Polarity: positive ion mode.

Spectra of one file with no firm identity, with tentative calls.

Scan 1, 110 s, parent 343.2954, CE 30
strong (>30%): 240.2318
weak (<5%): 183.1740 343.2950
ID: Composition C19H39N2O3+; not identified further.

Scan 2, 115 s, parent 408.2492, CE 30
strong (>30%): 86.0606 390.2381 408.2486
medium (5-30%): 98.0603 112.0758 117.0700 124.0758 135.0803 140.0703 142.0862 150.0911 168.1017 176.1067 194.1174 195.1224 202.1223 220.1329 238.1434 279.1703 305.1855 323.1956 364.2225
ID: Low-mass fragments fit 142.0862 C7H12NO2+, 124.0758 C7H10NO+, 117.0700 C9H9+, 112.0758 C6H10NO+, 98.0603 C5H8NO+, 86.0606 C4H8NO+. No formula scored well. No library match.

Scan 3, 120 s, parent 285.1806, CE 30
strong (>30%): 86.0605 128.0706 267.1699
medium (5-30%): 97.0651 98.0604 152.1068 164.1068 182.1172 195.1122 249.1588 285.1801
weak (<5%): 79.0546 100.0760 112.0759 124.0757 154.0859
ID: Best ion formula, uncertain: C14H25N2O4+.

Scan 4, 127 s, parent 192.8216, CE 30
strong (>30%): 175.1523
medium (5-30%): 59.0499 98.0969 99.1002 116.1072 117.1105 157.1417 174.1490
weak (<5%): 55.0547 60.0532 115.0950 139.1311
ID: No formula scored well. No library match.

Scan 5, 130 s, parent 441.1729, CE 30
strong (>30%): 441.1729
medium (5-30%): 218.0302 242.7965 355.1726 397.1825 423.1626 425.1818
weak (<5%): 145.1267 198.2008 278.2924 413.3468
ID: Best ion formula, uncertain: C19H30NaO10+.

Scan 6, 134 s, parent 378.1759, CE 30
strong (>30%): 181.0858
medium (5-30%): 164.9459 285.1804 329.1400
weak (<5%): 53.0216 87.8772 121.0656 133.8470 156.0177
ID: Best ion formula, uncertain: C16H28NO9+. (p = 0.73).
Fragment ions: 181.0858 C10H13O3+; 121.0656 C8H9O+

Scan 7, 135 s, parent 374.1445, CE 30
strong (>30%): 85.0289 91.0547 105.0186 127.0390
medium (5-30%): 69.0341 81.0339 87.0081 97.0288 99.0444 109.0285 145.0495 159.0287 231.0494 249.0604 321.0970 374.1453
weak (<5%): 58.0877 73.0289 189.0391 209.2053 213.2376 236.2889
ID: Tentatively O=C(O)CC(=O)OCC1OC(OCc2ccccc2)C(O)C(O)C1O or a related isomer (C16H20O9, [M+NH4]+). Class: Organooxygen compounds. (p = 0.55).
Fragment ions: 374.1453 precursor; 321.0970 C16H17O7+; 249.0604 C9H13O8+; 189.0391 C7H9O6+; 159.0287 C6H7O5+; 145.0495 C6H9O4+; 127.0390 C6H7O3+; 109.0285 C6H5O2+; 105.0186 C3H5O4+; 99.0444 C5H7O2+; 97.0288 C5H5O2+; 91.0547 C7H7+; 87.0081 C3H3O3+; 85.0289 C4H5O2+; 81.0339 C5H5O+; 73.0289 C3H5O2+; 69.0341 C4H5O+
Candidates for C16H20O9 [M+NH4]+, with the chance of each: O=C(O)CC(=O)OCC1OC(OCc2ccccc2)C(O)C(O)C1O 55%; something else 45%

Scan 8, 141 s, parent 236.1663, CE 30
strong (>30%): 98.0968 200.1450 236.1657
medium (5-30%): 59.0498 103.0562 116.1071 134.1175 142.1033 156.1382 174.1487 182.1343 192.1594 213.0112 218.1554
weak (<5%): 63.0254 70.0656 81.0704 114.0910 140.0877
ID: Mass differences fit H2O to 218.1554, 2 H2O to 200.1450, 3 H2O to 182.1343. Low-mass fragments fit 134.1175 C6H16NO2+, 116.1071 C6H14NO+, 98.0968 C6H12N+, 59.0498 C3H7O+. No formula scored well. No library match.

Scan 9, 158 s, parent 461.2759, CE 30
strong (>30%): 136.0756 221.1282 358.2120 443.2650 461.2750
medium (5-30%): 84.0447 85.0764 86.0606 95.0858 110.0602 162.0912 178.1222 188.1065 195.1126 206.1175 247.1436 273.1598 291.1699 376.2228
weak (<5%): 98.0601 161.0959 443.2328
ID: Likely formula C24H36N4O5 ([M+H]+, ion C24H37N4O5+). (p = 0.79).
Fragment ions: 461.2750 precursor; 273.1598 C16H21N2O2+; 221.1282 C12H17N2O2+; 206.1175 C12H16NO2+; 195.1126 C10H15N2O2+; 162.0912 C10H12NO+; 161.0959 C11H13O+; 136.0756 C8H10NO+; 110.0602 C6H8NO+; 98.0601 C5H8NO+; 95.0858 C7H11+; 86.0606 C4H8NO+; 85.0764 C4H9N2+; 84.0447 C4H6NO+

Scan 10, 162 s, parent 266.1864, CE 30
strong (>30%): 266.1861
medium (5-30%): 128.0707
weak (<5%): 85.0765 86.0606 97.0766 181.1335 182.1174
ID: Tentative formulas, best first: C14H24N3O2+ 0.81. Top candidate: [M+H]+ of C14H23N3O2. Assuming C14H24N3O2+: peaks explained: 182.1174 C10H16NO2+, 181.1335 C10H17N2O+, 128.0707 C6H10NO2+, 97.0766 C5H9N2+, 86.0606 C4H8NO+, 85.0765 C4H9N2+. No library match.

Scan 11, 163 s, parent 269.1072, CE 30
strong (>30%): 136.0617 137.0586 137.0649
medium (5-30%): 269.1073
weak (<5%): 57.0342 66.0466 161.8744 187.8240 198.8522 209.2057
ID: [M+H]+ of C10H13N5O4, probably Adenosine, Nc1ncnc2c1ncn2C1OC(CO)C(O)C1O. What was isolated is the M+1 isotope of that ion. (p = 0.84)

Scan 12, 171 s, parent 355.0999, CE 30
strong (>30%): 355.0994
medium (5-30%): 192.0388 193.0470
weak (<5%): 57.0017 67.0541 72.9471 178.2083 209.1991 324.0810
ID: Mass differences fit C6H10O5 to 193.0470. Low-mass fragments fit 67.0541 C5H7+. No formula scored well. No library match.

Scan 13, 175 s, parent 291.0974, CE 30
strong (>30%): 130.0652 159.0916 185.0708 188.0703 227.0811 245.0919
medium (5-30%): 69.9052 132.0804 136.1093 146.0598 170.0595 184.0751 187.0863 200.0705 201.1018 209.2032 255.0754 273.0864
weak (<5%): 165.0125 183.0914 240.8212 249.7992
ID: Tentatively Malonyltryptophan, O=C(O)CC(=O)NC(Cc1c[nH]c2ccccc12)C(=O)O (C14H14N2O5, [M+H]+). Class: Carboxylic acids and derivatives. (p = 0.67).
Fragment ions: 245.0919 C13H13N2O3+; 201.1018 C12H13N2O+; 200.0705 C12H10NO2+; 188.0703 C11H10NO2+; 187.0863 C11H11N2O+; 185.0708 C11H9N2O+; 183.0914 C12H11N2+; 159.0916 C10H11N2+; 146.0598 C9H8NO+; 132.0804 C9H10N+; 130.0652 C9H8N+
Candidates for C14H14N2O5 [M+H]+, with the chance of each: Malonyltryptophan, O=C(O)CC(=O)NC(Cc1c[nH]c2ccccc12)C(=O)O 67%; something else 33%

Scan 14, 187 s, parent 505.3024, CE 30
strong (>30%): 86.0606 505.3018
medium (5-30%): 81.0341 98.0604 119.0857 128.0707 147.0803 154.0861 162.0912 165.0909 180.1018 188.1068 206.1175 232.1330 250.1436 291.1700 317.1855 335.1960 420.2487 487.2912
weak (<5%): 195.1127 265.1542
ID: Low-mass fragments fit 128.0707 C6H10NO2+, 119.0857 C9H11+, 98.0604 C5H8NO+, 86.0606 C4H8NO+, 81.0341 C5H5O+. No formula scored well. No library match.

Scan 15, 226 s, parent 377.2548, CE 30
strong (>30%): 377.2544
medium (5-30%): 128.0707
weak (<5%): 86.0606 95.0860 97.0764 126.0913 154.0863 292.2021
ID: Best ion formula, uncertain: C20H33N4O3+. (p = 0.62).
Fragment ions: 377.2544 precursor; 292.2021 C16H26N3O2+; 154.0863 C8H12NO2+; 128.0707 C6H10NO2+; 126.0913 C7H12NO+; 97.0764 C5H9N2+; 95.0860 C7H11+; 86.0606 C4H8NO+
